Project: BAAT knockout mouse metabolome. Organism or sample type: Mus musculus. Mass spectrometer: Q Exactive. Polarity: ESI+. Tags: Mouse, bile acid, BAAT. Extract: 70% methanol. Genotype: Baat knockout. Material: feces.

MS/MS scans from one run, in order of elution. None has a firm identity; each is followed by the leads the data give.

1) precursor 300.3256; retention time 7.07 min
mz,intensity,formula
55.0544,27,C4H7+
56.0497,30,C3H6N+
57.0701,33,C4H9+
60.0445,23,C2H6NO+
67.0543,15,C5H7+
69.0699,30,C5H9+
71.0855,19,C5H11+
81.0698,13,C6H9+
83.0854,20,C6H11+
95.0854,14,C7H11+
270.2787,43,C17H36NO+
282.2787,75,
282.3149,100,C19H40N+
300.3250,44,C19H42NO+ precursor
-> Best ion formula, uncertain: C19H42NO+.

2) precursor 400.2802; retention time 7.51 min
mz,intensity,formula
57.0700,10,C4H9+
58.0654,6,C3H8N+
71.0855,9,C5H11+
74.0235,15,C2H4NO2+
85.0283,17,C4H5O2+
87.0553,30,C3H7N2O+
88.0393,8,C3H6NO2+
95.0855,7,C7H11+
116.0341,10,C4H6NO3+
133.0607,100,C4H9N2O3+
134.9927,5,
145.0603,6,C5H9N2O3+
268.2273,8,C16H30NO2+
359.1697,9,
-> Tentatively CCCCCCCCCCCCCC(=O)NCC(=O)NC(CC(N)=O)C(=O)O or a related isomer (C20H37N3O5, [M+H]+). Class: Carboxylic acids and derivatives.
Ranked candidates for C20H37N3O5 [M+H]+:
CCCCCCCCCCCCCC(=O)NCC(=O)NC(CC(N)=O)C(=O)O (0.68)
none of these (0.32)

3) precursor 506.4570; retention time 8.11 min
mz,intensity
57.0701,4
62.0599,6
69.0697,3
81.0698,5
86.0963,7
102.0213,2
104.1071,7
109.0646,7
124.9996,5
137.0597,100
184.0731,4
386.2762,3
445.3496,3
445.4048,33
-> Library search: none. Candidate ion formulas, none certain: C32H60NO3+, score 0.87. If C32H60NO3+: fragment formulas: 445.4048 C30H53O2+, 137.0597 C8H9O2+, 109.0646 C7H9O+, 104.1071 C5H14NO+, 86.0963 C5H12N+, 81.0698 C6H9+, 62.0599 C2H8NO+, 57.0701 C4H9+.
